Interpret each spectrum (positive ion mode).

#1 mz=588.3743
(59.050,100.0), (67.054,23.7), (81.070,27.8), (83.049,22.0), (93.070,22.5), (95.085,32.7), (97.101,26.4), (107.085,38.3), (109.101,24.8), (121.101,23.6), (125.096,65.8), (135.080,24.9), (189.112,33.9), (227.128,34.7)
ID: Tentative composition C30H54NO10+. This scan alone may not settle the call. Estimated probability 0.75. Retention 6.0 min.
Peak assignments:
  59.050 C3H7O+
  67.054 C5H7+
  81.070 C6H9+
  83.049 C5H7O+
  93.070 C7H9+
  95.085 C7H11+
  97.101 C7H13+
  107.085 C8H11+
  109.101 C8H13+
  189.112 C9H17O4+
  227.128 C12H19O4+

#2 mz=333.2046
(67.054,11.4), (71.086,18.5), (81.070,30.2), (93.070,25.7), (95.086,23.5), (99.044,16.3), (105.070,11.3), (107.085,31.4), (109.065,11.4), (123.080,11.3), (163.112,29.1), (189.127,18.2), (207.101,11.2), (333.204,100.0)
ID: Tentative composition C18H30NaO4+. Estimated probability 0.59. Retention 6.1 min.
Peak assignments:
  67.054 C5H7+
  71.086 C5H11+
  81.070 C6H9+
  93.070 C7H9+
  95.086 C7H11+
  99.044 C5H7O2+
  105.070 C8H9+
  107.085 C8H11+
  109.065 C7H9O+
  163.112 C11H15O+ loss of C7H15NaO3
  189.127 C13H17O+ loss of C5H13NaO3
  207.101 C12H15O3+ loss of C6H15NaO
  333.204 C18H30NaO4+ precursor

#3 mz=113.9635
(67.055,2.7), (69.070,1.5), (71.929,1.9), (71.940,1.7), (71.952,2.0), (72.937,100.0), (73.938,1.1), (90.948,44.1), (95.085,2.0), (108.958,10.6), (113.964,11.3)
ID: Likely iron adduct ion: FeC2H4NO+. Estimated probability 0.97. Retention 6.1 min.

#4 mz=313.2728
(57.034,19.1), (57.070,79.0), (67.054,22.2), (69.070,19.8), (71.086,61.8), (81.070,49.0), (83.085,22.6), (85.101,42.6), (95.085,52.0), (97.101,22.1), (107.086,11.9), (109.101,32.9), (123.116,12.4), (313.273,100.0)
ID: Probably MG 16:0, C19H38O4, as [M+H-H2O]+. Estimated probability 0.82. Retention 6.1 min.
Peak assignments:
  57.034 C3H5O+
  57.070 C4H9+
  67.054 C5H7+
  69.070 C5H9+
  71.086 C5H11+
  81.070 C6H9+
  83.085 C6H11+
  85.101 C6H13+
  95.085 C7H11+
  97.101 C7H13+
  107.086 C8H11+
  109.101 C8H13+
  123.116 C9H15+ loss of C10H22O3
  313.273 C19H37O3+ precursor

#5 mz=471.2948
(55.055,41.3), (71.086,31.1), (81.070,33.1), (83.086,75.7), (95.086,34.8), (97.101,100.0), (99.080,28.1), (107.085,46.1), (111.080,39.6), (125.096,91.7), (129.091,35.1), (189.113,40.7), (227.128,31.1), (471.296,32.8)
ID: Candidate ion formulas, none certain: C25H43O8+ (95% of fragment height). Assuming C25H43O8+: peaks explained: 227.128 C12H19O4+, 189.113 C9H17O4+, 129.091 C7H13O2+, 111.080 C7H11O+, 107.085 C8H11+, 99.080 C6H11O+, 97.101 C7H13+, 95.086 C7H11+, 83.086 C6H11+, 81.070 C6H9+, 71.086 C5H11+, 55.055 C4H7+. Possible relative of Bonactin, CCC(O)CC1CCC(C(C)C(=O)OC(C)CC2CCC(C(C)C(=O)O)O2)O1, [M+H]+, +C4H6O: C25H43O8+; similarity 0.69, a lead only. Retention 6.2 min.

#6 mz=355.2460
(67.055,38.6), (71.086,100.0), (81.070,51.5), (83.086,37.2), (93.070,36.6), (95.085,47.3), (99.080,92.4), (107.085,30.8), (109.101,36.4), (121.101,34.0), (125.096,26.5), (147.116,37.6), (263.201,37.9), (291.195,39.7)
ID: C20H35O5+; most likely C20H34O5 as [M+H]+. No structure assigned. Estimated probability 0.84. Retention 6.1 min.
Peak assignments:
  67.055 C5H7+
  71.086 C5H11+
  81.070 C6H9+
  83.086 C6H11+
  93.070 C7H9+
  95.085 C7H11+
  99.080 C6H11O+
  107.085 C8H11+
  109.101 C8H13+
  147.116 C11H15+
  263.201 C17H27O2+ loss of C3H8O3
  291.195 C18H27O3+ loss of C2H8O2

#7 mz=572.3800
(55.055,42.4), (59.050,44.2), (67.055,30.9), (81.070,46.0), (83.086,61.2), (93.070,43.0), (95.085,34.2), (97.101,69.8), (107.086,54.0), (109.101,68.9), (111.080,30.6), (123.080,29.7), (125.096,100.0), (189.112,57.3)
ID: Tentative composition C30H54NO9+. The call may need more than this one scan. Estimated probability 0.77. Retention 6.1 min.
Peak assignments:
  55.055 C4H7+
  59.050 C3H7O+
  67.055 C5H7+
  81.070 C6H9+
  83.086 C6H11+
  93.070 C7H9+
  95.085 C7H11+
  97.101 C7H13+
  107.086 C8H11+
  109.101 C8H13+
  111.080 C7H11O+
  189.112 C9H17O4+

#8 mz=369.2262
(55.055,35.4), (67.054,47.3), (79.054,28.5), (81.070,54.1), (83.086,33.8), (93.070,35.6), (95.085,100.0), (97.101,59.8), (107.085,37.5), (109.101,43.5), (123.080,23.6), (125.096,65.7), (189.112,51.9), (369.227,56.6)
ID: Tentative composition C20H33O6+. This scan alone may not settle the call. Estimated probability 0.74. Retention 6.0 min.
Peak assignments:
  55.055 C4H7+
  67.054 C5H7+
  79.054 C6H7+
  81.070 C6H9+
  83.086 C6H11+
  93.070 C7H9+
  95.085 C7H11+
  97.101 C7H13+
  107.085 C8H11+
  109.101 C8H13+
  189.112 C9H17O4+ loss of C11H16O2
  369.227 C20H33O6+ precursor

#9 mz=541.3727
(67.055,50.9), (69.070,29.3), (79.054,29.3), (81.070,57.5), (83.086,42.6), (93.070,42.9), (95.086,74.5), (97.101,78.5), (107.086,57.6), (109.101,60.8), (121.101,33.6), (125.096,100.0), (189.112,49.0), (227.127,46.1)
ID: Tentative composition C30H53O8+. Retention 6.1 min.
Peak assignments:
  67.055 C5H7+
  69.070 C5H9+
  79.054 C6H7+
  81.070 C6H9+
  83.086 C6H11+
  93.070 C7H9+
  95.086 C7H11+
  97.101 C7H13+
  107.086 C8H11+
  109.101 C8H13+
  189.112 C9H17O4+
  227.127 C12H19O4+

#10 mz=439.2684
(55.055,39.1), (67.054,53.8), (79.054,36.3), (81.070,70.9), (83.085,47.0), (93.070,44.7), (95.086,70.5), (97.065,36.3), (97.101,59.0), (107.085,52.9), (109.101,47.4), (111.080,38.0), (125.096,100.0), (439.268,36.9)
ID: Tentative composition C24H39O7+. Estimated probability 0.74. Retention 6.0 min.
Peak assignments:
  55.055 C4H7+
  67.054 C5H7+
  79.054 C6H7+
  81.070 C6H9+
  83.085 C6H11+
  93.070 C7H9+
  95.086 C7H11+
  97.065 C6H9O+
  97.101 C7H13+
  107.085 C8H11+
  109.101 C8H13+
  111.080 C7H11O+
  439.268 C24H39O7+ precursor

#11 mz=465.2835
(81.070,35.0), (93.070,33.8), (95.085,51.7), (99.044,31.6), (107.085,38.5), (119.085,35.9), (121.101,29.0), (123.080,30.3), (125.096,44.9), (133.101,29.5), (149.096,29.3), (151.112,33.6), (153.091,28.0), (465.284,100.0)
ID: Candidate ion formulas, none certain: C26H41O7+ (91% of fragment height). Assuming C26H41O7+: assigned ions: 153.091 C9H13O2+, 151.112 C10H15O+, 149.096 C10H13O+, 119.085 C9H11+, 107.085 C8H11+, 99.044 C5H7O2+, 95.085 C7H11+, 93.070 C7H9+, 81.070 C6H9+. Retention 6.1 min.

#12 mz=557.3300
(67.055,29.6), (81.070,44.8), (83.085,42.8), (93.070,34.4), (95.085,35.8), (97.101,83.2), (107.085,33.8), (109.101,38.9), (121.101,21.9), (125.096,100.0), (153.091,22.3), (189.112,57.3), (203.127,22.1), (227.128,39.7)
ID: Low-mass fragments fit 153.091 C9H13O2+, 109.101 C8H13+, 107.085 C8H11+, 97.101 C7H13+, 95.085 C7H11+, 93.070 C7H9+, 83.085 C6H11+, 81.070 C6H9+, 67.055 C5H7+. Candidate ion formulas, none certain: C29H49O10+ (96% of fragment height). Retention 6.2 min.

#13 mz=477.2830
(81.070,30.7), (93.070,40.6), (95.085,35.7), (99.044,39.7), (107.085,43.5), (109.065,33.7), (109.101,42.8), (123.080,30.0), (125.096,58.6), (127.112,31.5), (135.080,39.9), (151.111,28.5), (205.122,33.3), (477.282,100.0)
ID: Low-mass fragments fit 151.111 C10H15O+, 127.112 C8H15O+, 109.101 C8H13+, 109.065 C7H9O+, 107.085 C8H11+, 99.044 C5H7O2+, 95.085 C7H11+, 93.070 C7H9+, 81.070 C6H9+. Candidate ion formulas, none certain: C27H41O7+ (100% of fragment height). Retention 6.1 min.

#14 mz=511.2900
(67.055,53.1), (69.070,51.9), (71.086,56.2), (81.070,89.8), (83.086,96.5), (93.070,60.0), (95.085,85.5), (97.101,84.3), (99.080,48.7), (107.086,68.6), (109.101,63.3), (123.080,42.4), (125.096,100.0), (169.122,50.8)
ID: Candidate ion formulas, none certain: C27H43O9+ (96% of fragment height). Assuming C27H43O9+: fragment formulas: 169.122 C10H17O2+, 109.101 C8H13+, 107.086 C8H11+, 99.080 C6H11O+, 97.101 C7H13+, 95.085 C7H11+, 93.070 C7H9+, 83.086 C6H11+, 81.070 C6H9+, 71.086 C5H11+, 69.070 C5H9+, 67.055 C5H7+. Retention 6.2 min.

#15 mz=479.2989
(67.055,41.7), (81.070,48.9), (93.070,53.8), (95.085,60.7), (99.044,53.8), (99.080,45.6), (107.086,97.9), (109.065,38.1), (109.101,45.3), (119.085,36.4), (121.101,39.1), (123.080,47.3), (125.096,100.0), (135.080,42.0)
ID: Candidate ion formulas, none certain: C27H43O7+ (100% of fragment height). Assuming C27H43O7+: fragment formulas: 119.085 C9H11+, 109.101 C8H13+, 109.065 C7H9O+, 107.086 C8H11+, 99.080 C6H11O+, 99.044 C5H7O2+, 95.085 C7H11+, 93.070 C7H9+, 81.070 C6H9+, 67.055 C5H7+. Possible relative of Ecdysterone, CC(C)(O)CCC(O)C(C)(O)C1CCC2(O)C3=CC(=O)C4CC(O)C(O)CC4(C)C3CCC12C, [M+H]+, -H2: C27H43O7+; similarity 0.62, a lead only. Retention 6.0 min.

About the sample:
Source: Homo sapiens
Mass spectrometer: Q Exactive
Preparation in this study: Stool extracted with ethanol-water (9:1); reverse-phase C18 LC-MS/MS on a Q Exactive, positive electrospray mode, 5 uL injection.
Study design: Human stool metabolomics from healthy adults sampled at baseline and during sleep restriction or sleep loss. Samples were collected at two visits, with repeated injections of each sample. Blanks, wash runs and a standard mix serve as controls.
Material: stool
Time: visit 1
Treatment: sleep restriction/sleep loss
Extract: ethanol-water (9:1)
Method: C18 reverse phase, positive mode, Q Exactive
Dataset: ONR Primary - Stool
